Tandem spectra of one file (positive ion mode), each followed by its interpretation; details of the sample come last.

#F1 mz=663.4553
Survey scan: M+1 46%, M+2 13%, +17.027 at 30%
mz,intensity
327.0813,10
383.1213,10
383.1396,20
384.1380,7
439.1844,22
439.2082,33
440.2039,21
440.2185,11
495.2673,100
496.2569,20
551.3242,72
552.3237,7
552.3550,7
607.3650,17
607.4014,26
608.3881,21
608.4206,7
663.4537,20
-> Tentatively Tris(2,4-di-tert-butylphenyl)phosphate, CC(C)(C)c1ccc(OP(=O)(Oc2ccc(C(C)(C)C)cc2C(C)(C)C)Oc2ccc(C(C)(C)C)cc2C(C)(C)C)c(C(C)(C)C)c1 (C42H63O4P, [M+H]+). Likely class: Organic phosphoric acids and derivatives. Estimated probability 0.68. RT 5.1 min. Energy setting: 20.
Ranked candidates for C42H63O4P [M+H]+: Tris(2,4-di-tert-butylphenyl)phosphate, CC(C)(C)c1ccc(OP(=O)(Oc2ccc(C(C)(C)C)cc2C(C)(C)C)Oc2ccc(C(C)(C)C)cc2C(C)(C)C)c(C(C)(C)C)c1 (0.68); other (0.32)

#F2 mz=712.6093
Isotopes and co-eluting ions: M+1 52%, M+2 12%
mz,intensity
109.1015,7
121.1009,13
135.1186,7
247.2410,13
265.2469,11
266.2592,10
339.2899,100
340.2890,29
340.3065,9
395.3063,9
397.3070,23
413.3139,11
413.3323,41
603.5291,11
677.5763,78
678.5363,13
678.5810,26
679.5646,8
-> Best ion formula, uncertain: C42H82NO7+. RT 5.1 min. Energy setting: 20.

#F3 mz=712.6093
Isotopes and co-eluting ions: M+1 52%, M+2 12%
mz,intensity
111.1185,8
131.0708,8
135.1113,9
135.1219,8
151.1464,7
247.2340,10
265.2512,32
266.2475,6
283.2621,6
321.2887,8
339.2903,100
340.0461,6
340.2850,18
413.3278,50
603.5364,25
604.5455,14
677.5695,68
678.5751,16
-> Best ion formula, uncertain: C42H82NO7+. RT 5.1 min. Energy setting: 20.

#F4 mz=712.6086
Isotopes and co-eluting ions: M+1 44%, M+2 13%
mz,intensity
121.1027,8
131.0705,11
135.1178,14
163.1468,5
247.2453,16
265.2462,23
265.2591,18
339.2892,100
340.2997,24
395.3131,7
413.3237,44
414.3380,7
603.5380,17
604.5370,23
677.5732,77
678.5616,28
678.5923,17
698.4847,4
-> Best ion formula, uncertain: C42H82NO7+. Likely class: Glycerolipids. This scan alone may not settle the call. Estimated probability 0.78. RT 5.1 min. Energy setting: 20.

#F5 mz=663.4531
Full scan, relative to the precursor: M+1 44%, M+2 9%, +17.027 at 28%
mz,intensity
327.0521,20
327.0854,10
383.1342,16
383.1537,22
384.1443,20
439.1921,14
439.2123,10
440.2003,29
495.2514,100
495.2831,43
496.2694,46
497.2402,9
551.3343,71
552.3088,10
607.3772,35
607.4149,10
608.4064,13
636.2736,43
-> Best ion formula, uncertain: C42H64O4P+. This scan alone may not settle the call. Much of the strong signal is not assigned to this ion. RT 5.1 min. Energy setting: 20.

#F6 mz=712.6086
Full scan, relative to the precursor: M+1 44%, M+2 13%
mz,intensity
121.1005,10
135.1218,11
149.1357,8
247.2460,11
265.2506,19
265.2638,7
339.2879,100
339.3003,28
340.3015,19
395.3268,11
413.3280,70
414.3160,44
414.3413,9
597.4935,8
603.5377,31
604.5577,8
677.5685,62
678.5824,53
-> Best ion formula, uncertain: C42H82NO7+. RT 5.1 min. Energy setting: 20.

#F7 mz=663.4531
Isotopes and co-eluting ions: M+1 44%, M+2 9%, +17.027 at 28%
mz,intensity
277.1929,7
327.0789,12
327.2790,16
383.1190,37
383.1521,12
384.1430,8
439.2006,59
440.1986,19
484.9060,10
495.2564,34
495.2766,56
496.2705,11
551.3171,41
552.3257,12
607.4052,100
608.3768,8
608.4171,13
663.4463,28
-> Best ion formula, uncertain: C42H64O4P+. This scan alone may not settle the call. RT 5.2 min. Energy setting: 20.

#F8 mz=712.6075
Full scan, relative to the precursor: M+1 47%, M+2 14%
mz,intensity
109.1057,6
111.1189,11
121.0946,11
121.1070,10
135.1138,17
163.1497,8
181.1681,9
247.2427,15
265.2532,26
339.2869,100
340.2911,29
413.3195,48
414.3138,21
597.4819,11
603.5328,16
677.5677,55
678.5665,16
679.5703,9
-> Best ion formula, uncertain: C42H82NO7+. RT 5.2 min. Energy setting: 20.

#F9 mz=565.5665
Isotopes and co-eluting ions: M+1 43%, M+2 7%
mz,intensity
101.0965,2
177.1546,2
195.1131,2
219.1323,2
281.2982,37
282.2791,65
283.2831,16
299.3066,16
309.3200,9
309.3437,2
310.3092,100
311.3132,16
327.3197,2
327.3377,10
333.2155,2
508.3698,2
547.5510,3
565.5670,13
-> [M+H]+ of C36H72N2O2; probably N-[2-(hexadecanoylamino)ethyl]octadecanamide, CCCCCCCCCCCCCCCCCC(=O)NCCNC(=O)CCCCCCCCCCCCCCC or a near isomer. Likely class: Fatty Acyls. Estimated probability 0.73. RT 5.2 min. Energy setting: 20.
Ranked candidates for C36H72N2O2 [M+H]+: N-[2-(hexadecanoylamino)ethyl]octadecanamide, CCCCCCCCCCCCCCCCCC(=O)NCCNC(=O)CCCCCCCCCCCCCCC (0.73); other (0.27)

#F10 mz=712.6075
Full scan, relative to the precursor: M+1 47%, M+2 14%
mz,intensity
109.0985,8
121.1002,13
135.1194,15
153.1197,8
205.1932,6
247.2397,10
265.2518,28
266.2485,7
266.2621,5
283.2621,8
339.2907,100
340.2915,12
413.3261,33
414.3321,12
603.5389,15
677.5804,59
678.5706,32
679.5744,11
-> Best ion formula, uncertain: C42H82NO7+. This scan alone may not settle the call. Estimated probability 0.73. RT 5.2 min. Energy setting: 20.

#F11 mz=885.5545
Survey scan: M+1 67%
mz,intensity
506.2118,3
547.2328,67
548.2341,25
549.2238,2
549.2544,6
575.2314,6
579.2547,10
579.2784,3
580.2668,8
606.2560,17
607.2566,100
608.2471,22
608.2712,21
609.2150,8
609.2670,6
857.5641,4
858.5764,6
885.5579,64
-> C55H73N4O6+; most likely C55H72N4O6 as [M+H]+. No structure assigned. Likely class: Tetrapyrroles and derivatives. Estimated probability 0.85. RT 5.2 min. Energy setting: 20.
Ranked candidates for C55H72N4O6 [M+H]+: C=CC1=C(C)C2=NC1=CC1=NC(=C(CC)C1=CO)C=c1[nH]c3c(c1C)C(=O)C(C(=O)OC)C=3C1=NC(=C2)C(C)C1CCC(=O)OCC=C(C)CCCC(C)CCCC(C)CCCC(C)C (0.30); C=CC1=C(C)C2=NC1=CC1=NC(=CC3=NC4=C(C5=NC(=C2)C(C)C5CCC(=O)OCC=C(C)CCCC(C)CCCC(C)CCCC(C)C)C(O)(C(=O)OC)C(=O)C4=C3C)C(CC)=C1C (0.07); C=CC1=C2C=C3N=C(C=c4[nH]c5c(c4C)C(=O)C(C(=O)OC)C=5C4=NC(=CC(=N2)C1=CO)C(C)C4CCC(=O)OCC=C(C)CCCC(C)CCCC(C)CCCC(C)C)C(CC)=C3C (0.04); other (0.59)

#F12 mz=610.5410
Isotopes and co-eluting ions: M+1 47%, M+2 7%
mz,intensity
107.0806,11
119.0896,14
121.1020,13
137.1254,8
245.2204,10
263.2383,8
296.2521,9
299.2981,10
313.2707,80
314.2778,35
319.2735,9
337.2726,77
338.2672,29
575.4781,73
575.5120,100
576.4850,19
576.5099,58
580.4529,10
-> Composition C37H72NO5+; not identified further. RT 5.2 min. Energy setting: 20.

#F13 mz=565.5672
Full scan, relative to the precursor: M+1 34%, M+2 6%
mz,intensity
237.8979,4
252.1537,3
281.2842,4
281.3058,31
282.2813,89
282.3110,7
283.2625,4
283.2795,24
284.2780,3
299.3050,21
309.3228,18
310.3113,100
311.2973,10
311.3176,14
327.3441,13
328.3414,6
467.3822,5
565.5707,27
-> [M+H]+ of C36H72N2O2; a weak lead is N-[2-(hexadecanoylamino)ethyl]octadecanamide, CCCCCCCCCCCCCCCCCC(=O)NCCNC(=O)CCCCCCCCCCCCCCC or something close to it. This scan alone may not settle the call. Estimated probability 0.69. RT 5.2 min. Energy setting: 20.
Ranked candidates for C36H72N2O2 [M+H]+: N-[2-(hexadecanoylamino)ethyl]octadecanamide, CCCCCCCCCCCCCCCCCC(=O)NCCNC(=O)CCCCCCCCCCCCCCC (0.69); other (0.31)

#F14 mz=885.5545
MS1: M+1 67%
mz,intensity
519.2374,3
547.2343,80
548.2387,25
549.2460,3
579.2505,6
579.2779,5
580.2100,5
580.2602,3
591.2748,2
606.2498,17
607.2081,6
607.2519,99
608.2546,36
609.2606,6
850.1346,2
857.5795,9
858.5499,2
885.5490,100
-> C55H73N4O6+; most likely C55H72N4O6 as [M+H]+. No structure assigned. Estimated probability 0.88. RT 5.2 min. Energy setting: 20.
Ranked candidates for C55H72N4O6 [M+H]+: C=CC1=C(C)C2=NC1=CC1=NC(=C(CC)C1=CO)C=c1[nH]c3c(c1C)C(=O)C(C(=O)OC)C=3C1=NC(=C2)C(C)C1CCC(=O)OCC=C(C)CCCC(C)CCCC(C)CCCC(C)C (0.30); C=CC1=C(C)C2=NC1=CC1=NC(=CC3=NC4=C(C5=NC(=C2)C(C)C5CCC(=O)OCC=C(C)CCCC(C)CCCC(C)CCCC(C)C)C(O)(C(=O)OC)C(=O)C4=C3C)C(CC)=C1C (0.07); C=CC1=C2C=C3N=C(C=c4[nH]c5c(c4C)C(=O)C(C(=O)OC)C=5C4=NC(=CC(=N2)C1=CO)C(C)C4CCC(=O)OCC=C(C)CCCC(C)CCCC(C)CCCC(C)C)C(CC)=C3C (0.04); other (0.59)

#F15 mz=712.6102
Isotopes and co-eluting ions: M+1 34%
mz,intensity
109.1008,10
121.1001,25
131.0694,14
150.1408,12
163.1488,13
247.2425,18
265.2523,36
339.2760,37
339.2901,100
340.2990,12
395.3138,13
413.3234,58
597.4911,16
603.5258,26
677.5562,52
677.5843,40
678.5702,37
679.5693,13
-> Best ion formula, uncertain: C42H82NO7+. Estimated probability 0.75. RT 5.2 min. Energy setting: 20.

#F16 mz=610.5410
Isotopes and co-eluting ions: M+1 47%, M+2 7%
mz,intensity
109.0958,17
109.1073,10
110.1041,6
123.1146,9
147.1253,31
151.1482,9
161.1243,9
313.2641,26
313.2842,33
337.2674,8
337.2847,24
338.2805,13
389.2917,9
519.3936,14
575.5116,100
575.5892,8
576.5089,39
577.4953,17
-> Best ion formula, uncertain: C37H72NO5+. RT 5.2 min. Energy setting: 20.

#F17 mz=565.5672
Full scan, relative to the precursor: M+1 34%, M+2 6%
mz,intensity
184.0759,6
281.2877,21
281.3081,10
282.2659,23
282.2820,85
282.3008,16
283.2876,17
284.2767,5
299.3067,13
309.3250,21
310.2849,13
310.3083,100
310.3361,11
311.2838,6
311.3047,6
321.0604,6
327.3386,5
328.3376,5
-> [M+H]+ of C36H72N2O2; a weak lead is N-[2-(hexadecanoylamino)ethyl]octadecanamide, CCCCCCCCCCCCCCCCCC(=O)NCCNC(=O)CCCCCCCCCCCCCCC or something close to it. This scan alone may not settle the call. Estimated probability 0.69. RT 5.2 min. Energy setting: 20.
Ranked candidates for C36H72N2O2 [M+H]+: N-[2-(hexadecanoylamino)ethyl]octadecanamide, CCCCCCCCCCCCCCCCCC(=O)NCCNC(=O)CCCCCCCCCCCCCCC (0.69); other (0.31)

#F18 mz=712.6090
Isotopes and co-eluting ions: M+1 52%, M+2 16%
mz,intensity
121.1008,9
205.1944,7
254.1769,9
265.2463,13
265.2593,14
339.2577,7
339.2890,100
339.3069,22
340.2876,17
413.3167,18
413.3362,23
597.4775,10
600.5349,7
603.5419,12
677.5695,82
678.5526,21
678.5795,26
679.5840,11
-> Best ion formula, uncertain: C42H82NO7+. RT 5.2 min. Energy setting: 20.

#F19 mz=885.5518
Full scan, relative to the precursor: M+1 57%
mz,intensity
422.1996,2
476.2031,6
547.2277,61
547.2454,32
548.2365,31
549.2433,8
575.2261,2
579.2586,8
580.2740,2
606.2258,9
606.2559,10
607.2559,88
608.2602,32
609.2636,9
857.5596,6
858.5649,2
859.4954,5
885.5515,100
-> C55H73N4O6+; most likely C55H72N4O6 as [M+H]+. No structure assigned. Likely class: Tetrapyrroles and derivatives. Estimated probability 0.88. RT 5.2 min. Energy setting: 20.
Ranked candidates for C55H72N4O6 [M+H]+: C=CC1=C(C)C2=NC1=CC1=NC(=C(CC)C1=CO)C=c1[nH]c3c(c1C)C(=O)C(C(=O)OC)C=3C1=NC(=C2)C(C)C1CCC(=O)OCC=C(C)CCCC(C)CCCC(C)CCCC(C)C (0.30); C=CC1=C(C)C2=NC1=CC1=NC(=CC3=NC4=C(C5=NC(=C2)C(C)C5CCC(=O)OCC=C(C)CCCC(C)CCCC(C)CCCC(C)C)C(O)(C(=O)OC)C(=O)C4=C3C)C(CC)=C1C (0.07); C=CC1=C2C=C3N=C(C=c4[nH]c5c(c4C)C(=O)C(C(=O)OC)C=5C4=NC(=CC(=N2)C1=CO)C(C)C4CCC(=O)OCC=C(C)CCCC(C)CCCC(C)CCCC(C)C)C(CC)=C3C (0.04); other (0.59)

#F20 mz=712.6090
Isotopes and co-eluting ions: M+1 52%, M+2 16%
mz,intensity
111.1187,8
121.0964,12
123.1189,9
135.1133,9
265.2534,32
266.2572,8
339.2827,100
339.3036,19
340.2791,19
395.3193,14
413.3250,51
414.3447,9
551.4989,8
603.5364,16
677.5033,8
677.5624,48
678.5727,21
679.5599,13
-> Best ion formula, uncertain: C42H82NO7+. This scan alone may not settle the call. RT 5.2 min. Energy setting: 20.

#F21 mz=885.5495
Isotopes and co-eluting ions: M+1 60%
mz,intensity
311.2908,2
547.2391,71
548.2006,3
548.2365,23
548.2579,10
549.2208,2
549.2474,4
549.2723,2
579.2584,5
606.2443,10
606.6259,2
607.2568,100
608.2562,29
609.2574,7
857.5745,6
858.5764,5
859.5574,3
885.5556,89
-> C55H73N4O6+; most likely C55H72N4O6 as [M+H]+. No structure assigned. Likely class: Tetrapyrroles and derivatives. Estimated probability 0.88. RT 5.2 min. Energy setting: 20.
Ranked candidates for C55H72N4O6 [M+H]+: C=CC1=C(C)C2=NC1=CC1=NC(=C(CC)C1=CO)C=c1[nH]c3c(c1C)C(=O)C(C(=O)OC)C=3C1=NC(=C2)C(C)C1CCC(=O)OCC=C(C)CCCC(C)CCCC(C)CCCC(C)C (0.30); C=CC1=C(C)C2=NC1=CC1=NC(=CC3=NC4=C(C5=NC(=C2)C(C)C5CCC(=O)OCC=C(C)CCCC(C)CCCC(C)CCCC(C)C)C(O)(C(=O)OC)C(=O)C4=C3C)C(CC)=C1C (0.07); C=CC1=C2C=C3N=C(C=c4[nH]c5c(c4C)C(=O)C(C(=O)OC)C=5C4=NC(=CC(=N2)C1=CO)C(C)C4CCC(=O)OCC=C(C)CCCC(C)CCCC(C)CCCC(C)C)C(CC)=C3C (0.04); other (0.59)

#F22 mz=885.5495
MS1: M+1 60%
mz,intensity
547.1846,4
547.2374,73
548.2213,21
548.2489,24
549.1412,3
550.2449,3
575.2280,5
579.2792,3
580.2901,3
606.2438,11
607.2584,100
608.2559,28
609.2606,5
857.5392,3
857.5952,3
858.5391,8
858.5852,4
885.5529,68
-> C55H73N4O6+; most likely C55H72N4O6 as [M+H]+. No structure assigned. Likely class: Tetrapyrroles and derivatives. Estimated probability 0.84. RT 5.2 min. Energy setting: 20.
Ranked candidates for C55H72N4O6 [M+H]+: C=CC1=C(C)C2=NC1=CC1=NC(=C(CC)C1=CO)C=c1[nH]c3c(c1C)C(=O)C(C(=O)OC)C=3C1=NC(=C2)C(C)C1CCC(=O)OCC=C(C)CCCC(C)CCCC(C)CCCC(C)C (0.30); C=CC1=C(C)C2=NC1=CC1=NC(=CC3=NC4=C(C5=NC(=C2)C(C)C5CCC(=O)OCC=C(C)CCCC(C)CCCC(C)CCCC(C)C)C(O)(C(=O)OC)C(=O)C4=C3C)C(CC)=C1C (0.07); C=CC1=C2C=C3N=C(C=c4[nH]c5c(c4C)C(=O)C(C(=O)OC)C=5C4=NC(=CC(=N2)C1=CO)C(C)C4CCC(=O)OCC=C(C)CCCC(C)CCCC(C)CCCC(C)C)C(CC)=C3C (0.04); other (0.59)

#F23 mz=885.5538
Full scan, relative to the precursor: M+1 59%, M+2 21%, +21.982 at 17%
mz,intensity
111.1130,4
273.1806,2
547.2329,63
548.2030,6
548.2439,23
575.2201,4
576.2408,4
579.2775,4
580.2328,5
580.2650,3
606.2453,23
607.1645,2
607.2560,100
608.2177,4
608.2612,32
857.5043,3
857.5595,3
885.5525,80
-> C55H73N4O6+; most likely C55H72N4O6 as [M+H]+. No structure assigned. Likely class: Tetrapyrroles and derivatives. Estimated probability 0.87. RT 5.3 min. Energy setting: 20.
Ranked candidates for C55H72N4O6 [M+H]+: C=CC1=C(C)C2=NC1=CC1=NC(=C(CC)C1=CO)C=c1[nH]c3c(c1C)C(=O)C(C(=O)OC)C=3C1=NC(=C2)C(C)C1CCC(=O)OCC=C(C)CCCC(C)CCCC(C)CCCC(C)C (0.30); C=CC1=C(C)C2=NC1=CC1=NC(=CC3=NC4=C(C5=NC(=C2)C(C)C5CCC(=O)OCC=C(C)CCCC(C)CCCC(C)CCCC(C)C)C(O)(C(=O)OC)C(=O)C4=C3C)C(CC)=C1C (0.07); C=CC1=C2C=C3N=C(C=c4[nH]c5c(c4C)C(=O)C(C(=O)OC)C=5C4=NC(=CC(=N2)C1=CO)C(C)C4CCC(=O)OCC=C(C)CCCC(C)CCCC(C)CCCC(C)C)C(CC)=C3C (0.04); other (0.59)

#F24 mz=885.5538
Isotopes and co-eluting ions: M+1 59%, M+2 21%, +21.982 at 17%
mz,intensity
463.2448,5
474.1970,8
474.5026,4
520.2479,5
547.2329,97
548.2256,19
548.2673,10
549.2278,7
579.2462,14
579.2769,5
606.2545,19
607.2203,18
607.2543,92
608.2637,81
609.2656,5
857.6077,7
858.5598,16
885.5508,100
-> C55H73N4O6+; most likely C55H72N4O6 as [M+H]+. No structure assigned. Likely class: Tetrapyrroles and derivatives. Estimated probability 0.83. RT 5.3 min. Energy setting: 20.
Ranked candidates for C55H72N4O6 [M+H]+: C=CC1=C(C)C2=NC1=CC1=NC(=C(CC)C1=CO)C=c1[nH]c3c(c1C)C(=O)C(C(=O)OC)C=3C1=NC(=C2)C(C)C1CCC(=O)OCC=C(C)CCCC(C)CCCC(C)CCCC(C)C (0.30); C=CC1=C(C)C2=NC1=CC1=NC(=CC3=NC4=C(C5=NC(=C2)C(C)C5CCC(=O)OCC=C(C)CCCC(C)CCCC(C)CCCC(C)C)C(O)(C(=O)OC)C(=O)C4=C3C)C(CC)=C1C (0.07); C=CC1=C2C=C3N=C(C=c4[nH]c5c(c4C)C(=O)C(C(=O)OC)C=5C4=NC(=CC(=N2)C1=CO)C(C)C4CCC(=O)OCC=C(C)CCCC(C)CCCC(C)CCCC(C)C)C(CC)=C3C (0.04); other (0.59)

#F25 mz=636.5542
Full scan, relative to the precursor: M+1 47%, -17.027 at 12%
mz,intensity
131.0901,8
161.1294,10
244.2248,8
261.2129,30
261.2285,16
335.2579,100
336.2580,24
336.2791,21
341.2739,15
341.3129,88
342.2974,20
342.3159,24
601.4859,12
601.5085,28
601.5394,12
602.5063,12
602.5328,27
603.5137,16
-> Best ion formula, uncertain: C39H74NO5+. RT 5.3 min. Energy setting: 20.

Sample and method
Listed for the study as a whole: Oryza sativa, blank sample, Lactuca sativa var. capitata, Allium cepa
MS platform: Waters Xevo G2 Q-Tof
Sample: organism: Benincasa hispida; tissue: pericarp
Dataset: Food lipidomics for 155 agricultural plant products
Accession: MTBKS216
